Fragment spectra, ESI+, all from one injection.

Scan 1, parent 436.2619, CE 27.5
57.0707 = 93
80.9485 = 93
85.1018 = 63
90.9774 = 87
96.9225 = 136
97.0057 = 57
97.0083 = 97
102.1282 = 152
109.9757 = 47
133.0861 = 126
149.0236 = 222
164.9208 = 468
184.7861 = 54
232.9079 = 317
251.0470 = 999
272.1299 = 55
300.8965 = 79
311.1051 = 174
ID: By mass alone: 102.1282 C6H16N+, 85.1018 C6H13+, 57.0707 C4H9+. Formula: undetermined. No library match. The spectrum may be mixed. Eluted at 3.6 min.

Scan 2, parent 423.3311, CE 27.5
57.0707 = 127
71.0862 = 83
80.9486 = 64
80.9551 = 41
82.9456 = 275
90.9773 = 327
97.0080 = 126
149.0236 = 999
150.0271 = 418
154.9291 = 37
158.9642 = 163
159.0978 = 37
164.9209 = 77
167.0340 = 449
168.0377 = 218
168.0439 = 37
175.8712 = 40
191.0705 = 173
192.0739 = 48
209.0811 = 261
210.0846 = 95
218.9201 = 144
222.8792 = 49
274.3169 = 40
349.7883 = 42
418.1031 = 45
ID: Ion formula probably C25H44NO4+. The selected precursor is its M+1 isotope peak. Eluted at 5.1 min.

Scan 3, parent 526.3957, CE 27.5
65.8939 = 145
65.8955 = 889
80.9487 = 93
87.0449 = 68 "C4H7O2+"
89.0603 = 717 "C4H9O2+"
89.9977 = 72
90.0096 = 54
90.9774 = 61
91.0660 = 67
97.0059 = 151
97.0090 = 156
103.0396 = 285 "C4H7O3+"
115.1132 = 70 "C7H15O+"
131.0705 = 87 "C6H11O3+"
133.0862 = 999 "C6H13O3+"
149.1175 = 130 "C7H17O3+"
163.0969 = 102 "C7H15O4+"
164.9209 = 95
177.1129 = 213 "C8H17O4+"
196.0939 = 65
201.1126 = 60 "C10H17O4+"
209.1391 = 63 "C9H21O5+"
227.2011 = 90 "C14H27O2+"
239.1504 = 63 "C10H23O6+"
255.2045 = 71
315.0430 = 86
317.9557 = 66
327.2020 = 214 "C14H31O8+"
329.9505 = 72
371.0235 = 72
381.8908 = 71
383.3563 = 74
427.4380 = 75
446.7603 = 72
504.9784 = 80
ID: Likely formula C26H52O9 ([M+NH4]+, ion C26H56NO9+). This scan alone may not settle the call. The spectrum may be mixed. Eluted at 2.2 min.
Chance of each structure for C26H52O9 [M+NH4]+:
- CCCCCCCCCCCCOCCOCCOCCOCCOCCOCCOCC(=O)O 15%
- CCCCCCCCOCCOCCOCCOCCOCCOCCOCC(=O)OC(C)(C)C 5%
- CCCCCCCCCCCCOC(=O)COCCOCCOCCOCCOCCOCCO (in silico) 4%
- not listed 76%

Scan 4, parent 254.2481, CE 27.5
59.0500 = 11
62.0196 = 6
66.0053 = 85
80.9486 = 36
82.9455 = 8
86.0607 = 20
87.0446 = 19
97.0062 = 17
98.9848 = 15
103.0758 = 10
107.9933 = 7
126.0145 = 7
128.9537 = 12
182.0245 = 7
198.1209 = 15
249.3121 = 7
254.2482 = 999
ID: By mass alone: 86.0607 C4H8NO+, 59.0500 C3H7O+. Formula: undetermined. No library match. Eluted at 3.4 min.

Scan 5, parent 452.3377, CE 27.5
57.0708 = 170 "C4H9+"
63.0446 = 33
69.0706 = 50 "C5H9+"
71.0863 = 87 "C5H11+"
80.9485 = 69
82.9456 = 64
89.0603 = 999
97.0067 = 99
101.0966 = 68 "C6H13O+"
107.0708 = 176 "C4H11O3+"
111.0446 = 91 "C6H7O2+"
130.0864 = 29
130.9369 = 32
133.0863 = 439
145.1225 = 725 "C8H17O2+"
149.0235 = 159 "C8H5O3+"
149.1176 = 146 "C7H17O3+"
151.0965 = 49 "C6H15O4+"
155.0705 = 537 "C8H11O3+"
157.0864 = 173 "C8H13O3+"
163.1332 = 900 "C8H19O3+"
164.9211 = 42
167.0345 = 74 "C8H7O4+"
167.1288 = 30
173.0812 = 122 "C8H13O4+"
177.1125 = 94
217.1077 = 267 "C10H17O5+"
232.0876 = 33
234.8514 = 29
239.1494 = 280
255.1596 = 164 "C14H23O4+"
261.1337 = 129
273.1703 = 42 "C14H25O5+"
317.1967 = 301
355.0329 = 38
ID: Ion formula probably C26H46NO5+. This spectrum alone may not be enough to confirm it. The spectrum may be mixed. Eluted at 3.3 min.
Chance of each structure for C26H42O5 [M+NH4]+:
- CC(C)C1=CC2=C(CC1)C1(C)CCCC(C)(C(=O)OCCOCCOCCO)C1CC2 21%
- C=CC1(C)CCC2C(=CCC3C(C)(C(=O)OCCOCCOCCO)CCCC23C)C1 9%
- not listed 70%

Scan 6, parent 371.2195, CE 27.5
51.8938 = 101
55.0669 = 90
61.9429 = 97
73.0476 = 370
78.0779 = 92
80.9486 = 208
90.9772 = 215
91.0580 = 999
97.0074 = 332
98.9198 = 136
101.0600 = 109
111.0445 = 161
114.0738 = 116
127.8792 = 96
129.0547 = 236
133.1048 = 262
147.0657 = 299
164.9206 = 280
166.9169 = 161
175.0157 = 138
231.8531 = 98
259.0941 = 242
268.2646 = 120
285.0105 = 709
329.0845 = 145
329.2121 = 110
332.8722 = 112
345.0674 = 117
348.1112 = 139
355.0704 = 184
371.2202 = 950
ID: The ion is C21H32NaO4+. This ion alone may not settle the call. Much of the strong signal is not assigned to this ion. Eluted at 4.1 min.

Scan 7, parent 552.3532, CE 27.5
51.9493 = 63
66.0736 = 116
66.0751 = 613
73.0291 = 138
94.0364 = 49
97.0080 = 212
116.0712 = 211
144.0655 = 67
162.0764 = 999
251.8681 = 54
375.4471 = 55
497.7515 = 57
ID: By mass alone: 144.0655 C6H10NO3+, 116.0712 C5H10NO2+, 73.0291 C3H5O2+. Formula: undetermined. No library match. Eluted at 5.6 min.

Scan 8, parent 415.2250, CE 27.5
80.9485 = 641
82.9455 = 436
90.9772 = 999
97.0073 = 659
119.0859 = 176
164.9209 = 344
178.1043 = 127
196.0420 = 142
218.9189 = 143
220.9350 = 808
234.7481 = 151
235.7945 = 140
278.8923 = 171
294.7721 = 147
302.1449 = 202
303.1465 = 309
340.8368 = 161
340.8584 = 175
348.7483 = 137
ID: The ion is C23H36KO4+. This ion alone may not settle the call. Much of the strong signal is not assigned to this ion. The spectrum may be mixed. Eluted at 5.1 min.

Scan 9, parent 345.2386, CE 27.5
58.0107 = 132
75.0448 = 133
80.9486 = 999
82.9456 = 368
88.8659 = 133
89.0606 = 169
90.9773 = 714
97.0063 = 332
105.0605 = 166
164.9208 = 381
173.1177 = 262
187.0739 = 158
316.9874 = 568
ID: By mass alone: 89.0606 C4H9O2+, 75.0448 C3H7O2+. Formula: undetermined. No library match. Eluted at 2.1 min.

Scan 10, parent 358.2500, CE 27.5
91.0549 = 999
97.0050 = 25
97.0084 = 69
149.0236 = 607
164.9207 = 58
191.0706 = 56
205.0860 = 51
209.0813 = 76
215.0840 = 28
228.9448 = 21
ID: By mass alone: 91.0549 C7H7+. Ranked ion formulas (unconfirmed): C19H37NO3P+, score 0.09. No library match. The spectrum may be mixed. Eluted at 1.8 min.

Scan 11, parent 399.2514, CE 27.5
57.0708 = 61 "C4H9+"
80.9486 = 142
82.9454 = 32
90.9773 = 70
97.0069 = 97
128.9881 = 31
147.1218 = 32
164.9205 = 81
171.0054 = 232
175.0159 = 320
189.0163 = 342 "C8H6NaO4+"
199.0737 = 55 "C11H12NaO2+"
200.8862 = 37
222.8796 = 37
231.0634 = 44 "C11H12NaO4+"
231.0787 = 252
235.0734 = 90
291.1361 = 70
296.2953 = 42
301.1415 = 999 "C16H22NaO4+ (C7H14 lost)"
345.9226 = 43
393.4809 = 33
399.2505 = 438 "C23H36NaO4+ precursor"
ID: Likely formula C23H36O4 ([M+Na]+, ion C23H36NaO4+). Eluted at 5.0 min.
Chance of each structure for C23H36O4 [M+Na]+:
- CCCCCCCCOC(=O)c1ccccc1C(=O)OC(C(C)C)C(C)C 6%
- CCCCCCCCOC(=O)c1ccccc1C(=O)OC(C)CCC(C)C 5%
- 2-O-heptan-4-yl 1-O-octyl benzene-1,2-dicarboxylate, CCCCCCCCOC(=O)c1ccccc1C(=O)OC(CCC)CCC 4%
- not listed 85%

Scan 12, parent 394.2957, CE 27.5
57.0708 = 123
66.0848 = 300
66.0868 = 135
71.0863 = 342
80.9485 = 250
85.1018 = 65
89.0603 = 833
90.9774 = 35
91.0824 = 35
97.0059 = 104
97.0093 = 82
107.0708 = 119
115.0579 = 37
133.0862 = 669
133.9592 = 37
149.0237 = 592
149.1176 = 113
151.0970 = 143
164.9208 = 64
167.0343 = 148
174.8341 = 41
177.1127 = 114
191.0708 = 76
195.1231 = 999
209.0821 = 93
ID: By mass alone: 149.1176 C7H17O3+, 107.0708 C4H11O3+, 89.0603 C4H9O2+, 85.1018 C6H13+, 71.0863 C5H11+, 57.0708 C4H9+. Formula: undetermined. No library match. Eluted at 4.1 min.

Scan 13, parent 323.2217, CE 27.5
55.0185 = 33
57.0707 = 36
80.9485 = 253
82.9456 = 48
83.0863 = 64 "C6H11+"
97.0065 = 70
97.0092 = 69
101.0240 = 78 "C4H5O3+"
128.9541 = 59
129.0550 = 124 "C6H9O3+"
153.0552 = 39
161.0964 = 999 "C11H13O+"
165.0549 = 89 "C9H9O3+"
175.1127 = 55 "C12H15O+"
179.1073 = 72 "C11H15O2+"
180.8949 = 125
193.1228 = 250 "C12H17O2+"
205.1227 = 858 "C13H17O2+"
212.7944 = 35
221.1176 = 148 "C13H17O3+"
249.1843 = 69
267.8305 = 43
277.1800 = 47 "C17H25O3+ (C2H6O lost)"
295.2277 = 99 "C18H31O3+ (CO lost)"
ID: Ion formula probably C19H31O4+. Eluted at 2.5 min.
Chance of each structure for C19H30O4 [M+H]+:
- CCCCOCCOCCOC(=O)c1ccc(C(C)(C)C)cc1 (in silico) 12%
- not listed 88%

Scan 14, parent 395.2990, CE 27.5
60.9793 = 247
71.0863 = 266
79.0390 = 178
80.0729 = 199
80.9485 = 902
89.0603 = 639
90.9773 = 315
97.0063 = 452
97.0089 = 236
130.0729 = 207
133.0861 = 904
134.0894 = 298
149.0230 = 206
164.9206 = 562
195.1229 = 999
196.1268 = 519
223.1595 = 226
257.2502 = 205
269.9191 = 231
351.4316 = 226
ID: By mass alone: 89.0603 C4H9O2+, 79.0390 C2H7O3+, 71.0863 C5H11+. Formula: undetermined. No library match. Eluted at 4.2 min.

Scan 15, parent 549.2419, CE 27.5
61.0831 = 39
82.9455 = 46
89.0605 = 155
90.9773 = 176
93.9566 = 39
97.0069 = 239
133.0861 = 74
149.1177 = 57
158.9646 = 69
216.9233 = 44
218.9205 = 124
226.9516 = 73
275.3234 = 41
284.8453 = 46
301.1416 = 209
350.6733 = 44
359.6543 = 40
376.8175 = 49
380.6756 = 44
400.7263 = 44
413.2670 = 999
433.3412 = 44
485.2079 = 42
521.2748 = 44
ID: By mass alone: 149.1177 C7H17O3+, 89.0605 C4H9O2+. Formula: undetermined. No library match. Eluted at 5.6 min.

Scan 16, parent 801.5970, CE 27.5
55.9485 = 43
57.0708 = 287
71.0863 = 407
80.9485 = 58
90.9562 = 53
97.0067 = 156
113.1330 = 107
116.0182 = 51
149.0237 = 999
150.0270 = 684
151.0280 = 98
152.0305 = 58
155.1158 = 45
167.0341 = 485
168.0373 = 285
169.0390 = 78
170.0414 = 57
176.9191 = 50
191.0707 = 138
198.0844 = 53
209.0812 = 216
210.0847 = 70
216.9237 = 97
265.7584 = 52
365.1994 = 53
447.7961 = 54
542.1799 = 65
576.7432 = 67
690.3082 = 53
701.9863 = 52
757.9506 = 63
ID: By mass alone: 113.1330 C8H17+, 71.0863 C5H11+, 57.0708 C4H9+. Formula: undetermined. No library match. Eluted at 5.6 min.

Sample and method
Sample origin: Homo sapiens
Instrument: Thermo Q Exactive Orbitrap
Sample metadata: time: day 12; treatment: adipogenic differentiation cocktail; method: hexane phase; reversed phase C18; positive mode; strain: TERT-hWA; material: Adipocyte spheroids; extract: hexane phase
Project: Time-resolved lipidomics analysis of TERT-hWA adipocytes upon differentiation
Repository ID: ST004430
